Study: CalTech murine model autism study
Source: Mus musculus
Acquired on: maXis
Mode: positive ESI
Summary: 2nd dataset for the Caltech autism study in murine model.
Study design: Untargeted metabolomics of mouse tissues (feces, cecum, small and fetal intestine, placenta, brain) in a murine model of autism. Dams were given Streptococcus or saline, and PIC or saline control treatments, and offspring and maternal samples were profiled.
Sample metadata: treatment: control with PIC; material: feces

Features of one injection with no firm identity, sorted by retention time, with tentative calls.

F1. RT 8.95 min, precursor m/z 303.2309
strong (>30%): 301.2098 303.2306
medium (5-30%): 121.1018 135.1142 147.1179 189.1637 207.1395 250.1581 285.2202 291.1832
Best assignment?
Ion formula C20H31O2+; adduct and structure open.

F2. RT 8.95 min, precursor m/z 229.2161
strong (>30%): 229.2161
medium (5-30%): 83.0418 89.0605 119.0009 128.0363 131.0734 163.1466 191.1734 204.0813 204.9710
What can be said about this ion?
Ion formula probably C14H29O2+. This scan alone may not settle the call.

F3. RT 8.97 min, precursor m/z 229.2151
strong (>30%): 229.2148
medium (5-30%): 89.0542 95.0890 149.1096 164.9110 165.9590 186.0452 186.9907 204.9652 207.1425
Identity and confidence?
Ion formula C14H29O2+; adduct and structure open. This scan alone may not settle the call.

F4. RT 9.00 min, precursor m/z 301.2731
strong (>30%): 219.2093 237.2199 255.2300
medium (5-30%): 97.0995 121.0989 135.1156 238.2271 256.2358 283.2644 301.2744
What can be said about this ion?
Ion formula C18H37O3+; adduct and structure open. This scan alone may not settle the call. (p = 0.97).
Fragment ions: 135.1156: C10H15+ loss of C8H22O3; 219.2093: C16H27+ loss of C2H10O3; 237.2199: C16H29O+ loss of C2H8O2; 255.2300: C16H31O2+ loss of C2H6O; 301.2744: C18H37O3+ precursor
Chance of each structure for C18H36O3 [M+H]+: 7-hydroxyoctadecanoic acid, CCCCCCCCCCCC(O)CCCCCC(=O)O: 0.04; 10(S)-Hydroxyoctadecanoic acid, CCCCCCCCC(O)CCCCCCCCC(=O)O: 0.03; 9-methoxy-heptadecanoic acid, CCCCCCCCC(CCCCCCCC(=O)O)OC: 0.03; something else: 0.90

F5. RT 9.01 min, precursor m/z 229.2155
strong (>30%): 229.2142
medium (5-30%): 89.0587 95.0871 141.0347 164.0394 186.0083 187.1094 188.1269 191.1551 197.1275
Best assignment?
Ion formula probably C14H29O2+.

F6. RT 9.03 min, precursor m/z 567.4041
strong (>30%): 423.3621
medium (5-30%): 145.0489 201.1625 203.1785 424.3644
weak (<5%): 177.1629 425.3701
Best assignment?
Ion formula probably C36H55O5+. (p = 0.88).
Fragment ions: 145.0489: C6H9O4+; 177.1629: C13H21+; 201.1625: C15H21+; 203.1785: C15H23+; 423.3621: C30H47O+ loss of C6H8O4
Chance of each structure for C36H56O6 [M+H-H2O]+: CC1=C(O)C(=O)CC(OC2CC(C)(C)CC3C4=CCC5C6(C)CCC(O)C(C)(CO)C6CCC5(C)C4(C)CCC23C)O1: 0.14; something else: 0.86

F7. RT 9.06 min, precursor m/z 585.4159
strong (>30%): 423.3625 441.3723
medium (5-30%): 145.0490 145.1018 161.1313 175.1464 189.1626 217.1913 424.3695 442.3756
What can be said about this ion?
Ion formula probably C36H57O6+. (p = 0.86).
Fragment ions: 145.0490: C6H9O4+; 161.1313: C12H17+; 175.1464: C13H19+; 189.1626: C14H21+; 424.3695: C30H48O+•; 441.3723: C30H49O2+ loss of C6H8O4

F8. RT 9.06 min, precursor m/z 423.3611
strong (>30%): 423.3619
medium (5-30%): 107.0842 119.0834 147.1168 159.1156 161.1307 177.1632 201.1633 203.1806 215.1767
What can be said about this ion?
Ion formula C30H47O+; adduct and structure open.

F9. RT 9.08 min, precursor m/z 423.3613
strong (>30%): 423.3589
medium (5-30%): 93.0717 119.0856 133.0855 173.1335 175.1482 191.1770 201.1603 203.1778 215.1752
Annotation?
Ion formula probably C30H47O+.

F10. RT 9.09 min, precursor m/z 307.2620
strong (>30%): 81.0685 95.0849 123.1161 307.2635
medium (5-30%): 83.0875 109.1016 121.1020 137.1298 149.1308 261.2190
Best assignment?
Precursor loses C2H6O to 261.2190. Small ions: 123.1161 C9H15+, 95.0849 C7H11+.

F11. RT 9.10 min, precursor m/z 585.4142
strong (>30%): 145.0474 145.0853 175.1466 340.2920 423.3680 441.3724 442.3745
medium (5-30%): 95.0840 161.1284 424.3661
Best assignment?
Ion formula probably C36H57O6+. This scan alone may not settle the call.

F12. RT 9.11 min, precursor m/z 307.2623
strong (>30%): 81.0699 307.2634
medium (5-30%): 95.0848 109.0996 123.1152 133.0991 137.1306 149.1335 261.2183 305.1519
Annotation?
Likely the lipid FA 18:3 ethyl ester (C20H34O2, [M+H]+).

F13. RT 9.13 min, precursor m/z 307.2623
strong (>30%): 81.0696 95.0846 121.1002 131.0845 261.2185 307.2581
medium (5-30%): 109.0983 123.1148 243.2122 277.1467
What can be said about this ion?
Small ions: 121.1002 C9H13+, 95.0846 C7H11+, 81.0696 C6H9+.

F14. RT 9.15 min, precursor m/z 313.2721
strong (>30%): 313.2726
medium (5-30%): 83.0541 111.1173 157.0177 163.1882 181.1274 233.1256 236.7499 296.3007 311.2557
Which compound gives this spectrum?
Ion formula probably C19H37O3+.

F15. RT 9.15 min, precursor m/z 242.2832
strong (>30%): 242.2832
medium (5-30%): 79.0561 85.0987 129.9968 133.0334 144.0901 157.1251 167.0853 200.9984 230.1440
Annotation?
Ion formula probably C16H36N+.

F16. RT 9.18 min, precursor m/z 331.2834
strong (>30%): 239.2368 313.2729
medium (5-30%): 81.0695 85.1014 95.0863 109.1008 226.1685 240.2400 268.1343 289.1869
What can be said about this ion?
A weak lead: MG 16:0, C19H38O4, [M+H]+. (p = 0.58).
Fragment ions: 81.0695: C6H9+; 85.1014: C6H13+; 109.1008: C8H13+; 239.2368: C16H31O+ loss of C3H8O3; 313.2729: C19H37O3+ loss of H2O

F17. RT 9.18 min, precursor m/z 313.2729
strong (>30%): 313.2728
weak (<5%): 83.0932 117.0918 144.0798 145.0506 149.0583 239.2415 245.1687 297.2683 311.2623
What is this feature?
Ion formula probably C19H37O3+. This scan alone may not settle the call.

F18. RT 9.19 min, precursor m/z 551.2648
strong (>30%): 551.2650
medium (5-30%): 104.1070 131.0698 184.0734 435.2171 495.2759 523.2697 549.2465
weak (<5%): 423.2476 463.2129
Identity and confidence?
Precursor loses CO to 523.2697. Small ions: 131.0698 C6H11O3+, 104.1070 C5H14NO+. Often a marker: 104.1070 (choline); isomers are possible.

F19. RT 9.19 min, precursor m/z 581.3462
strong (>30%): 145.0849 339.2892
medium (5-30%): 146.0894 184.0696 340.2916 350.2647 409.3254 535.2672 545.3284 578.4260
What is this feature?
Ion C28H54O10P+, likely [M+H]+ of C28H53O10P; structure open. Class: Glycerophospholipids. (p = 0.79).
Fragment ions: 145.0849: C7H13O3+; 339.2892: C21H39O3+

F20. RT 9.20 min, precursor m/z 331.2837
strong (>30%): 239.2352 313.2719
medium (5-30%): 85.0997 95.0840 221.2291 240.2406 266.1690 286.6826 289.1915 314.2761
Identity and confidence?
Ion formula C19H39O4+; adduct and structure open.

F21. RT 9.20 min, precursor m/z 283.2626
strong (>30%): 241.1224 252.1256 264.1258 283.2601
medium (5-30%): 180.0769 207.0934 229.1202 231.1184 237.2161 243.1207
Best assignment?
Ion formula probably C18H35O2+. This scan alone may not settle the call. Some main peaks are unassigned, so the spectrum may be mixed.

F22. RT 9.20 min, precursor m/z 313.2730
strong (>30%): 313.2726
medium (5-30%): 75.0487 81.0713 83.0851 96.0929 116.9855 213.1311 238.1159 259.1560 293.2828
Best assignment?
Ion formula probably C19H37O3+. This scan alone may not settle the call.

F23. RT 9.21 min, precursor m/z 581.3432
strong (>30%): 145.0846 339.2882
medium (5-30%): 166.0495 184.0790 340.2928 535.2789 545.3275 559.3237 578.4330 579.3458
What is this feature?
Ion formula probably C28H54O10P+.
Fragment ions: 145.0846: C7H13O3+; 339.2882: C21H39O3+

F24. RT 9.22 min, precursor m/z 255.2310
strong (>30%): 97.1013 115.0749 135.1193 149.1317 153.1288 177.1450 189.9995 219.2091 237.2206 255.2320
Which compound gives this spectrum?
Ion formula C16H31O2+; adduct and structure open.

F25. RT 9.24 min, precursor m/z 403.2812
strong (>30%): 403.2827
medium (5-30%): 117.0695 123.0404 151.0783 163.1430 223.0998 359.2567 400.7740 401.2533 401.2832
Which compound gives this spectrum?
Small ions: 163.1430 C7H19N2O2+, 117.0695 C9H9+.

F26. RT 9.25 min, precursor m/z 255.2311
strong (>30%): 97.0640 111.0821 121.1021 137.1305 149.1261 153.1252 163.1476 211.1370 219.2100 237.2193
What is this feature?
Ion formula C16H31O2+; adduct and structure open.

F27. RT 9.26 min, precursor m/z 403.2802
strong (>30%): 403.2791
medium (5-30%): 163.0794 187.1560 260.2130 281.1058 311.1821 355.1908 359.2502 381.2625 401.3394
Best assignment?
Ion formula probably C23H40NaO4+. This ion alone may not settle the call.

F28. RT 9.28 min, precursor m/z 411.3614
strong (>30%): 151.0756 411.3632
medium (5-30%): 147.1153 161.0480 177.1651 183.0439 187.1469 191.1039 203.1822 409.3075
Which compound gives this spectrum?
Small ions: 147.1153 C11H15+.

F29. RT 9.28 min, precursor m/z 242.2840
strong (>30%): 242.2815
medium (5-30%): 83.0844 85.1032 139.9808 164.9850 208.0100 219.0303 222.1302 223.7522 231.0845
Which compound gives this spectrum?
Ion formula probably C16H36N+. This scan alone may not settle the call.

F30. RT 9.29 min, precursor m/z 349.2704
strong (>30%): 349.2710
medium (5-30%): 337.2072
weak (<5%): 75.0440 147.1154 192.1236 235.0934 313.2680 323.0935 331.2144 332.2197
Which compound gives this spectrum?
Ion formula C20H38NaO3+; adduct and structure open. This ion alone may not settle the call.
